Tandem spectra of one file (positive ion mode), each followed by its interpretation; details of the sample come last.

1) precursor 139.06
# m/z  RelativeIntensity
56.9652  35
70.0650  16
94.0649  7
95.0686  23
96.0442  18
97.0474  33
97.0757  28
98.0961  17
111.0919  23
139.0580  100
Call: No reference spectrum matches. No formula scored well. Fragments with one fitting formula: 96.0442 C5H6NO+, 70.0650 C4H8N+. Often a marker: 70.0650 (proline immonium); isomers are possible. Elutes at 548 s.

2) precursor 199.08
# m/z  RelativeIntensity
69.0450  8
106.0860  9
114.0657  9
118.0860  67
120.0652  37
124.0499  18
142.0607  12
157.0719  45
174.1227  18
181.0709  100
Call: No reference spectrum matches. No formula scored well. Fragments with one fitting formula: 120.0652 C4H10NO3+, 106.0860 C4H12NO2+, 69.0450 C3H5N2+. Elutes at 591 s.

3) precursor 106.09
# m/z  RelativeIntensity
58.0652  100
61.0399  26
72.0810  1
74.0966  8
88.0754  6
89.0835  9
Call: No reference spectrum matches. No formula scored well. Elutes at 601 s.

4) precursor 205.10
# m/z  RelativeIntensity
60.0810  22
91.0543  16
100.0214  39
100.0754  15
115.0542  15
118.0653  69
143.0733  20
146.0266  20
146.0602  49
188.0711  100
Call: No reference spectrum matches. No formula scored well. Fragments with one fitting formula: 115.0542 C9H7+, 100.0754 C5H10NO+, 91.0543 C7H7+, 60.0810 C3H10N+. Often a marker: 91.0543 (benzyl or tropylium); isomers are possible. Elutes at 630 s.

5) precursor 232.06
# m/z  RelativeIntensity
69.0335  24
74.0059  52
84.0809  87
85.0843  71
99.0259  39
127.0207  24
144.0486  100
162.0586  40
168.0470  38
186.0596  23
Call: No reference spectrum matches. No formula scored well. Fragments with one fitting formula: 69.0335 C4H5O+. Elutes at 649 s.

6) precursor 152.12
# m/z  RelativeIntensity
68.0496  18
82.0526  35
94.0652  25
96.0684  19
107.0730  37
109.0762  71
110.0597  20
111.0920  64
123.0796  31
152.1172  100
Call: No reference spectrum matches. No formula scored well. Fragments with one fitting formula: 111.0920 C6H11N2+, 109.0762 C6H9N2+, 94.0652 C6H8N+, 68.0496 C4H6N+. Elutes at 650 s.

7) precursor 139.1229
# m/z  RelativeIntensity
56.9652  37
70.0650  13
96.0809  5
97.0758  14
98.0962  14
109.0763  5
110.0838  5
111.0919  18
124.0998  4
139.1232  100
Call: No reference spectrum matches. No formula scored well. Fragments with one fitting formula: 111.0919 C6H11N2+, 109.0763 C6H9N2+, 98.0962 C6H12N+, 97.0758 C5H9N2+, 96.0809 C6H10N+, 70.0650 C4H8N+. Often a marker: 70.0650 (proline immonium); isomers are possible. Elutes at 652 s.

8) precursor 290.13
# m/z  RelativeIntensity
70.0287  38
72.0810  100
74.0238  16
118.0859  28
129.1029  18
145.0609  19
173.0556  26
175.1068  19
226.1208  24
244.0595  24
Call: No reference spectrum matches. No formula scored well. Fragments with one fitting formula: 145.0609 C5H9N2O3+, 118.0859 C5H12NO2+, 74.0238 C2H4NO2+, 72.0810 C4H10N+, 70.0287 C3H4NO+. Elutes at 653 s.

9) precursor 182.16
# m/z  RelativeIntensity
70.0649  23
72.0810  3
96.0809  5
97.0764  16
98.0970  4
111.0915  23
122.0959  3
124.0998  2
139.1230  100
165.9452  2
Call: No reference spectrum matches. No formula scored well. Elutes at 656 s.

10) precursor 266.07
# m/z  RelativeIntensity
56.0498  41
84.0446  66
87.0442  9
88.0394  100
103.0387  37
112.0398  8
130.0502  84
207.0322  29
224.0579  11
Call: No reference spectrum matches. No formula scored well. Fragments with one fitting formula: 130.0502 C5H8NO3+, 112.0398 C5H6NO2+, 103.0387 C4H7O3+, 88.0394 C3H6NO2+, 87.0442 C4H7O2+, 84.0446 C4H6NO+, 56.0498 C3H6N+. Often a marker: 84.0446 (glutamate or glutamine fragment); isomers are possible. Elutes at 671 s.

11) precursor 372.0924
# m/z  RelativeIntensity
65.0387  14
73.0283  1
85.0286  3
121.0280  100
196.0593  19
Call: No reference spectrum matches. No formula scored well. Fragments with one fitting formula: 121.0280 C7H5O2+, 65.0387 C5H5+. Elutes at 680 s.

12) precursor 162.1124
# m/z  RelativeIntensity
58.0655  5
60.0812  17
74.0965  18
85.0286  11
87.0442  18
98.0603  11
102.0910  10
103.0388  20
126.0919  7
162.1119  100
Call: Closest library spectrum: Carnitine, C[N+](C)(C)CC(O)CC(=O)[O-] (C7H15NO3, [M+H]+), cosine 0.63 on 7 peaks; too weak to name it. No formula scored well. Fragments with one fitting formula: 103.0388 C4H7O3+, 102.0910 C5H12NO+, 87.0442 C4H7O2+, 74.0965 C4H12N+, 60.0812 C3H10N+, 58.0655 C3H8N+. Elutes at 681 s.

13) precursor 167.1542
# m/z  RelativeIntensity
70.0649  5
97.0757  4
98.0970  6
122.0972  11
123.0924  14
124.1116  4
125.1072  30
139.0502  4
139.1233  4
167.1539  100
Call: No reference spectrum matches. No formula scored well. Fragments with one fitting formula: 139.1233 C8H15N2+, 125.1072 C7H13N2+, 124.1116 C8H14N+, 97.0757 C5H9N2+, 70.0649 C4H8N+. Often a marker: 70.0649 (proline immonium); isomers are possible. Elutes at 683 s.

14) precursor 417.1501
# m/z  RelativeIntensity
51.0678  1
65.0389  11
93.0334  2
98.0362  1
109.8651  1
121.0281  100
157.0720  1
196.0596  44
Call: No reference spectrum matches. No formula scored well. Fragments with one fitting formula: 121.0281 C7H5O2+, 65.0389 C5H5+. Elutes at 684 s.

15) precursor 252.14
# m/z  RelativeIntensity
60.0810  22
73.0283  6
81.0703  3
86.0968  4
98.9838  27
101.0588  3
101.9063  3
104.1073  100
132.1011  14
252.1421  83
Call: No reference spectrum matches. No formula scored well. Fragments with one fitting formula: 60.0810 C3H10N+. Elutes at 689 s.

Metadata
Source: Homo sapiens
Mass spectrometer: Q Exactive
Study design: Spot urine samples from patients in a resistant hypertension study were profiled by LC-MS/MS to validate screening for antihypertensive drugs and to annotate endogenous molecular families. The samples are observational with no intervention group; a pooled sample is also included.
Clinical group: resistant hypertension patients
Extract: chloroform/methanol/water (1:3:1)
Material: urine
Smoking: NonSmoker
Method: pHILIC, Q Exactive, positive mode MS/MS
Study: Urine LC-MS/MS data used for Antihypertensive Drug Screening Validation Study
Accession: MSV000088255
